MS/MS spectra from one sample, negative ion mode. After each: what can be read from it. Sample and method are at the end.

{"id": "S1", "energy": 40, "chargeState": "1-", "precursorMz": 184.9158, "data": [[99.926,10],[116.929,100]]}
Reads as inorganic or metal-containing ion. Estimated probability 0.80. It comes off at 14.0 min.

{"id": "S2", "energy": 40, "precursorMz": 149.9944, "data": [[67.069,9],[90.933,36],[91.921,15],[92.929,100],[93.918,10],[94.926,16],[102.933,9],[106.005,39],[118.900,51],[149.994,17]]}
Reads as inorganic or metal-containing ion. Estimated probability 0.80. It comes off at 14.0 min.

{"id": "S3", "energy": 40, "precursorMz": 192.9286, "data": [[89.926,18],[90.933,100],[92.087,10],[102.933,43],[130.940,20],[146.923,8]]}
Reads as inorganic or metal-containing ion. Estimated probability 0.80. It comes off at 14.0 min.

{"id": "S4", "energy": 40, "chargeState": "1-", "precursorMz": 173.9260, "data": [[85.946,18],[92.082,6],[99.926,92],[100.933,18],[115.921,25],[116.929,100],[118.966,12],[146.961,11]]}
Reads as inorganic or metal-containing ion. Estimated probability 0.80. It comes off at 14.1 min.

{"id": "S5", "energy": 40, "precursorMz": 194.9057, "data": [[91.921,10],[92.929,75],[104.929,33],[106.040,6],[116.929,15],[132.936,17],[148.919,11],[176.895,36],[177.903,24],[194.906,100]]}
Reads as inorganic or metal-containing ion. Estimated probability 0.80. The spectrum may be mixed. It comes off at 14.1 min.

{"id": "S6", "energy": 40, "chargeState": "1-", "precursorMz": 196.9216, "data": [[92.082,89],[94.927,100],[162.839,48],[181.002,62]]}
Reads as inorganic or metal-containing ion. Estimated probability 0.80. The spectrum may be mixed. It comes off at 14.1 min.

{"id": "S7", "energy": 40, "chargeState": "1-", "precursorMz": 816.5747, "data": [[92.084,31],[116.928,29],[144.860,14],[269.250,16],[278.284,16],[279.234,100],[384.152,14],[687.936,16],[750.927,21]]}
Tentative composition C44H83NO10P-. It comes off at 14.2 min.

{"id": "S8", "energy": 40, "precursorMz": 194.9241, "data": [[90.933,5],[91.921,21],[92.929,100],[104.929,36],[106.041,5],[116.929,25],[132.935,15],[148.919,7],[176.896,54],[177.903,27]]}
Reads as inorganic or metal-containing ion. Estimated probability 0.80. It comes off at 14.2 min.

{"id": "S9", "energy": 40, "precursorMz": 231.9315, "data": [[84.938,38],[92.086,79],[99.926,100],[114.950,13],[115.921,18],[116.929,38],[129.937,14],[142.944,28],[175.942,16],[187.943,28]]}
Reads as inorganic or metal-containing ion. Estimated probability 0.80. It comes off at 14.2 min.

{"id": "S10", "energy": 40, "chargeState": "1-", "precursorMz": 293.1786, "data": [[96.960,100,"HO4S- loss of C14H28"],[193.159,8,"C13H21O- loss of CH8O3S"],[293.179,51,"C14H29O4S- precursor"]]}
Tentatively Myristyl sulfate, CCCCCCCCCCCCCCOS(=O)(=O)O or a related isomer (C14H30O4S, [M-H]-). Class: Organic sulfuric acids and derivatives. This scan alone may not settle the call. Estimated probability 0.54. It comes off at 14.2 min.
Structure candidates for C14H30O4S [M-H]-, most likely first: 0.54 Myristyl sulfate, CCCCCCCCCCCCCCOS(=O)(=O)O; 0.21 sodium-tetradecyl-sulfate, CCCCC(CC)CCC(CC(C)C)OS(=O)(=O)O; 0.25 not listed

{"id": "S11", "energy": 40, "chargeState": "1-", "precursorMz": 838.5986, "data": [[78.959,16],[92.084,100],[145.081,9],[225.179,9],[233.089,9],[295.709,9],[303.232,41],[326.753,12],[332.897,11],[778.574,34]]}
Tentative composition C47H85NO9P-. This scan alone may not settle the call. Much of the strong signal is not assigned to this ion. It comes off at 14.3 min.

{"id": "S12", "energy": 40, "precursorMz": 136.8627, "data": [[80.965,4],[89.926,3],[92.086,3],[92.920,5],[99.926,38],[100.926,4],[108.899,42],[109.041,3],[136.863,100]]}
Reads as inorganic or metal-containing ion. Estimated probability 0.80. The spectrum may be mixed. It comes off at 14.3 min.

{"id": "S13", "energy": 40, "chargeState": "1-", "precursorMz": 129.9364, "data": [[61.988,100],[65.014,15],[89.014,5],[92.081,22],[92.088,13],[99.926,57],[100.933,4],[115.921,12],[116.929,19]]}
Reads as inorganic or metal-containing ion. Estimated probability 0.80. It comes off at 14.3 min.

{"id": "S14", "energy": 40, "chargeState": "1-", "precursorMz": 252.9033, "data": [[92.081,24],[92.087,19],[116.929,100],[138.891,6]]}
Reads as inorganic or metal-containing ion. Estimated probability 0.80. It comes off at 14.3 min.

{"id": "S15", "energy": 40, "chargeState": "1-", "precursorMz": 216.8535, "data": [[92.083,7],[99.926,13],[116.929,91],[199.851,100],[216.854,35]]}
Reads as inorganic or metal-containing ion. Estimated probability 0.80. It comes off at 14.3 min.

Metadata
Organism or sample type: Canis lupus familiaris
Instrument: Thermo Q Exactive Orbitrap
Study design: Serum metabolomes of diabetic dogs were compared with breed-matched healthy control dogs to test whether they resemble human type 1 diabetes. Untargeted LC-MS was run in positive and negative ion modes.
Run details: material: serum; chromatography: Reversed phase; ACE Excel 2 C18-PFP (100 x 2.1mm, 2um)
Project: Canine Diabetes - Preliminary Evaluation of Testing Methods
